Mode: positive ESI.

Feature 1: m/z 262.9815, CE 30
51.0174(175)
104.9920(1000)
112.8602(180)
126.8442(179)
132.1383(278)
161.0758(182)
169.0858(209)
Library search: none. No formula scored well. Retention 1718 s.

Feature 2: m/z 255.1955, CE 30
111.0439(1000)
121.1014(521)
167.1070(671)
Composition C15H27O3+; not identified further. Confidence 0.99. The spectrum may be mixed. Retention 1723 s.
Assigned peaks: 167.1070 = C10H15O2+ | 121.1014 = C9H13+ | 111.0439 = C6H7O2+

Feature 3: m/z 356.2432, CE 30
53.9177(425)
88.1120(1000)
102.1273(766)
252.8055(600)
Ion formula probably C19H34NO5+. Another ion of the same compound would help confirm this. Confidence 0.83. The spectrum may be mixed. Retention 1775 s.
Assigned peaks: 102.1273 = C6H16N+ | 88.1120 = C5H14N+

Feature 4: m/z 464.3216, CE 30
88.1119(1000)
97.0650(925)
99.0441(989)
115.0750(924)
Ion formula probably C23H46NO8+. Another ion of the same compound would help confirm this. Confidence 0.64. The spectrum may be mixed. Retention 1787 s.
Assigned peaks: 115.0750 = C6H11O2+ | 99.0441 = C5H7O2+ | 97.0650 = C6H9O+ | 88.1119 = C5H14N+

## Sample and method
Source: Caenorhabditis elegans
Acquired on: Thermo Orbitrap ID-X Tribrid
Sample metadata: material: whole worms (day 1 adults); medium: NGM plates with OP50, 51 mM NaCl; method: positive mode lipidomics, C18; genotype: osm-8(dr170) ptr-23(dr180) double mutant; time: day 1 adult; chromatography: Reversed phase; Thermo Accucore Vanquish C18+ UHPLC (100 x 2.1mm, 1.5um)
Study: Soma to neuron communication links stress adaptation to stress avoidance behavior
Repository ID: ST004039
